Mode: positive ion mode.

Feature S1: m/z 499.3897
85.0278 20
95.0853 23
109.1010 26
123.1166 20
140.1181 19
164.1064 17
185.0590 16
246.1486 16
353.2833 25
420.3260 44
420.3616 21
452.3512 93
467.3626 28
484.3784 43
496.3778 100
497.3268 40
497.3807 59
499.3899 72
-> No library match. No formula scored well. Neutral losses: CH4O to 467.3626. Small ions: 123.1166 C9H15+, 109.1010 C8H13+, 95.0853 C7H11+, 85.0278 C4H5O2+. It comes off at 16.1 min.

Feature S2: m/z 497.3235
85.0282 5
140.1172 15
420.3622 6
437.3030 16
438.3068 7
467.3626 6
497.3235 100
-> Best ion formula, uncertain: C29H46NaO5+. It comes off at 16.0 min.

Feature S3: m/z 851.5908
166.0860 4
184.0731 18 C5H15NO4P+
191.1789 9
220.0960 5 C12H14NO3+
408.2888 16 C27H38NO2+
409.2929 5
426.2998 100 C27H40NO3+
427.3032 28
428.3060 6
847.5898 6
848.5937 11
849.5839 8
851.5931 35 C47H84N2O9P+ precursor
-> Best ion formula, uncertain: C47H84N2O9P+. Another ion of the same compound would help confirm this. It comes off at 16.3 min.

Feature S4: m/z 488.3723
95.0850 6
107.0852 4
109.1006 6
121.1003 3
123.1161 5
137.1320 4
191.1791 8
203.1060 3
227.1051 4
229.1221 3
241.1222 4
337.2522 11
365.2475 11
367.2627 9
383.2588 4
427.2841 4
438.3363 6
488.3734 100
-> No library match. No formula scored well. Small ions: 137.1320 C10H17+, 123.1161 C9H15+, 121.1003 C9H13+, 109.1006 C8H13+, 107.0852 C8H11+, 95.0850 C7H11+. It comes off at 14.8 min.

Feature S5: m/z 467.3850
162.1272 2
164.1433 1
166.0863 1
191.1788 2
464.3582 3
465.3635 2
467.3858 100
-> Ion formula C30H52NaO2+; adduct and structure open. Another ion of the same compound would help confirm this. It comes off at 17.3 min.

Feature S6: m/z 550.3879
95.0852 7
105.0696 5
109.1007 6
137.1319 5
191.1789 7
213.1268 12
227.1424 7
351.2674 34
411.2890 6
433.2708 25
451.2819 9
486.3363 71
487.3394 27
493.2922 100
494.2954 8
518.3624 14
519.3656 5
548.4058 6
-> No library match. No formula scored well. Neutral losses: CH4O to 518.3624. Small ions: 137.1319 C10H17+, 109.1007 C8H13+, 105.0696 C8H9+, 95.0852 C7H11+. It comes off at 15.5 min.

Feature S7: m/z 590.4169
81.0695 8 C6H9+
83.0849 6 C6H11+
91.0544 3
95.0851 12 C7H11+
97.1005 5 C7H13+
107.0853 4
109.1009 9 C8H13+
119.0848 5 C9H11+
121.1011 5 C9H13+
123.1163 3
129.0542 18 C6H9O3+
133.1006 6 C10H13+
156.0419 10 C3H11NO4P+
343.3352 5 C25H43+
435.3830 100 C28H51O3+
436.3869 28
437.3901 5
590.4180 30 C31H61NO7P+ precursor
-> A weak lead: LPE 26:2, C31H60NO7P, [M+H]+. It comes off at 15.1 min.

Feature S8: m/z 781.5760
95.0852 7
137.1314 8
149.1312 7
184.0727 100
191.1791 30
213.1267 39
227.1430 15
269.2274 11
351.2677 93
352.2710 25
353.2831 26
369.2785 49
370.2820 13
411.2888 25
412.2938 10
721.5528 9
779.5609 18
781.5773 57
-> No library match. No formula scored well. Small ions: 137.1314 C10H17+, 95.0852 C7H11+. It comes off at 14.7 min.

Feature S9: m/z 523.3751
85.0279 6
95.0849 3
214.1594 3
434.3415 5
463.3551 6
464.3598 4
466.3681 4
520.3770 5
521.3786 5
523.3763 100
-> C32H52NaO4+; most likely C32H52O4 as [M+Na]+. No structure assigned. It comes off at 16.5 min.

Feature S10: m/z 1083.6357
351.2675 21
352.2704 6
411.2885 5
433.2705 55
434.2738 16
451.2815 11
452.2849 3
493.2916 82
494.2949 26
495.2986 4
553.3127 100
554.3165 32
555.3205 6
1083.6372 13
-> Ion formula C62H92NaO14+; adduct and structure open. Another ion of the same compound would help confirm this. It comes off at 15.5 min.

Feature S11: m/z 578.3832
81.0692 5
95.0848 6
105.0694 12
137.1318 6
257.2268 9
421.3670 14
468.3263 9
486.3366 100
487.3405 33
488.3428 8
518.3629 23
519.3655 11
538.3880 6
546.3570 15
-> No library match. Tentative formulas, best first: C36H52NO5+, score 0.73. Assuming C36H52NO5+: fragments: 546.3570 C35H48NO4+, 518.3629 C34H48NO3+, 486.3366 C33H44NO2+, 468.3263 C33H42NO+, 257.2268 C19H29+, 137.1318 C10H17+, 105.0694 C8H9+, 95.0848 C7H11+, 81.0692 C6H9+. Neutral losses: CH4O to 546.3570, C2H4O2 to 518.3629. It comes off at 15.2 min.

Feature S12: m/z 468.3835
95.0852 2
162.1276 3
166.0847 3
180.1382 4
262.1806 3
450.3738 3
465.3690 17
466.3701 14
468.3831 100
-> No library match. No formula scored well. Neutral losses: H2O to 450.3738. Small ions: 162.1276 C11H16N+, 95.0852 C7H11+. It comes off at 17.4 min.

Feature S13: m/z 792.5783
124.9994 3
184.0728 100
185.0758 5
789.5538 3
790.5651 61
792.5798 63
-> Best ion formula, uncertain: C44H82NNaO7P+. What was isolated is the M+2 isotope of that ion. It comes off at 16.5 min.

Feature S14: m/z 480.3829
122.0962 5 C8H12N+
150.1272 7 C10H16N+
164.1428 8 C11H18N+
176.1430 22 C12H18N+
178.1587 30 C12H20N+
190.1578 9 C13H20N+
216.1745 6 C15H22N+
232.1694 5 C15H22NO+
282.2209 10 C20H28N+
420.3631 15 C30H46N+ (loss of C2H4O2)
421.3661 6
480.3829 100 C32H50NO2+ precursor
-> Best ion formula, uncertain: C32H50NO2+. Class: Prenol lipids. It comes off at 17.0 min.

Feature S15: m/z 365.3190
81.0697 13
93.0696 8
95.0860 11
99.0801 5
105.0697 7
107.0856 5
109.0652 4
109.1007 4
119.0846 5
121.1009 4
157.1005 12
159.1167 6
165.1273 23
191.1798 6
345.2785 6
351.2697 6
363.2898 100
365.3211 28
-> Best ion formula, uncertain: C27H41+. This scan alone may not settle the call. Some main peaks are unassigned, so the spectrum may be mixed. It comes off at 15.8 min.

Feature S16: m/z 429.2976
81.0696 5 C6H9+
95.0849 7 C7H11+
107.0850 4 C8H11+
109.1008 7 C8H13+
121.1004 4 C9H13+
135.1157 4 C10H15+
173.0957 11 C12H13O+
191.1058 10 C12H15O2+
191.1784 8
351.2673 6 C25H35O+ (loss of C2H6O3)
369.2777 8 C25H37O2+ (loss of C2H4O2)
409.3458 5
426.3008 6
427.3039 7
427.3560 14
429.2971 100 C27H41O4+ precursor
-> Best ion formula, uncertain: C27H41O4+. The call may need more than this one scan. It comes off at 16.1 min.

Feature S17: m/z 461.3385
109.1012 2 C8H13+
441.3744 2
461.3386 100 C30H46NaO2+ precursor
-> Ion formula C30H46NaO2+; adduct and structure open. Another ion of the same compound would help confirm this. It comes off at 17.1 min.

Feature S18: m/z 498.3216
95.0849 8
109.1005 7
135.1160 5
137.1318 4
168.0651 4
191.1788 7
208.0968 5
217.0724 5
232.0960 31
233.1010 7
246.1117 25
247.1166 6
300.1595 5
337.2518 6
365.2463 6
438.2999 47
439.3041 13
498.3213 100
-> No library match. No formula scored well. Neutral losses: C2H4O2 to 438.2999. Small ions: 137.1318 C10H17+, 135.1160 C10H15+, 109.1005 C8H13+, 95.0849 C7H11+. It comes off at 15.4 min.

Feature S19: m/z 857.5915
184.0725 4
219.1374 3
231.1378 5 C15H19O2+
245.1532 6 C16H21O2+
369.2783 100 C25H37O2+
370.2818 26
371.2850 3
429.2994 20 C27H41O4+
430.3031 6
-> Best ion formula, uncertain: C54H81O8+. It comes off at 15.0 min.

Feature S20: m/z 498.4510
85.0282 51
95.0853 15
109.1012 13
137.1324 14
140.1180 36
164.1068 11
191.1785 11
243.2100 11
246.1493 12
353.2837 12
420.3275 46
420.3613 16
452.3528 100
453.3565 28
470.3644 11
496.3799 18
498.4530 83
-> Ion formula C30H60NO4+; adduct and structure open. This scan alone may not settle the call. It comes off at 16.3 min.

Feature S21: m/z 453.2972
95.0847 6 C7H11+
109.1006 5 C8H13+
166.0501 4
191.1788 4
393.2753 15 C25H38NaO2+ (loss of C2H4O2)
394.2804 4
451.2810 18
453.2966 100 C27H42NaO4+ precursor
-> Best ion formula, uncertain: C27H42NaO4+. It comes off at 15.4 min.
Ranked candidates for C27H42O4 [M+Na]+: CC(=O)OC1CC2(C)CC(O)(C3CC=C(C)C(=O)C3)CCC2C2(C)CCCC(C)(C)C12 (0.20) | something else (0.80)

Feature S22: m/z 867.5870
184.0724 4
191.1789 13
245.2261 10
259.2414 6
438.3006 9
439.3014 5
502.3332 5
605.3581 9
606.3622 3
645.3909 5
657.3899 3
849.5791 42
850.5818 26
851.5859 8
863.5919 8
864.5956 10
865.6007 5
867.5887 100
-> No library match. No formula scored well. It comes off at 14.9 min.

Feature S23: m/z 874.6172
184.0730 8
219.1371 3
231.1373 3
245.1528 6 C16H21O2+
287.1999 3
369.2782 100 C25H37O2+
370.2816 24
371.2854 4
429.2995 26 C27H41O4+
430.3026 7
446.3259 36 C27H44NO4+
447.3248 12 C31H43O2+
451.2812 57 C29H39O4+
452.2851 16
-> C54H84NO8+; most likely C27H40O4 as [2M+NH4]+. No structure assigned. Another ion of the same compound would help confirm this. It comes off at 15.0 min.

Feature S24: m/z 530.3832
109.1008 7 C8H13+
123.1161 5 C9H15+
191.1800 7
257.2266 5 C19H29+
300.1964 6 C19H26NO2+
314.2095 6 C20H28NO2+
367.2635 8 C25H35O2+
427.2837 7 C27H39O4+
438.3369 100 C29H44NO2+ (loss of C3H8O3)
439.3399 30
456.3132 8
470.3638 31 C30H48NO3+ (loss of C2H4O2)
471.3655 10
498.3572 7 C31H48NO4+ (loss of CH4O)
-> C32H52NO5+; most likely C32H51NO5 as [M+H]+. No structure assigned. It comes off at 14.6 min.
Ranked candidates for C32H51NO5 [M+H]+: COC1(CCC(C)CNC(C)=O)OC2CC3C4CC=C5CC(OC(C)=O)CCC5(C)C4CCC3(C)C2C1C (0.30) | COC(=O)C12CCC(C(C)=NO)C1C1CCC3C4(C)CCC(OC(C)=O)C(C)(C)C4CCC3(C)C1(C)CC2 (0.12) | COC(=O)C12CCC(NC(C)=O)C1C1CCC3C4(C)CCC(OC(C)=O)C(C)(C)C4CCC3(C)C1(C)CC2 (0.10) | something else (0.48)

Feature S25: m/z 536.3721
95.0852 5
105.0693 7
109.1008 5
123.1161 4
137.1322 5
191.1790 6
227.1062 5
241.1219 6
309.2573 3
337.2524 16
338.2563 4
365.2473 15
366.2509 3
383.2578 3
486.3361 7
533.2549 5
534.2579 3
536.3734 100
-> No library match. Tentative formulas, best first: C34H50NO4+, score 0.48. Small ions: 137.1322 C10H17+, 123.1161 C9H15+, 109.1008 C8H13+, 105.0693 C8H9+, 95.0852 C7H11+. It comes off at 15.2 min.

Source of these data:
Source: Hyrtios (sponge)
Study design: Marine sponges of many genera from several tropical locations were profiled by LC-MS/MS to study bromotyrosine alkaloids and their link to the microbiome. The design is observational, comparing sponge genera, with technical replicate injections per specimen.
Extract: dichloromethane-methanol (1:1)
Setting: Solomon Islands
Material: frozen sponge tissue
Method: C18 reversed phase, positive ESI, Bruker ImpactII Qq-TOF
Title: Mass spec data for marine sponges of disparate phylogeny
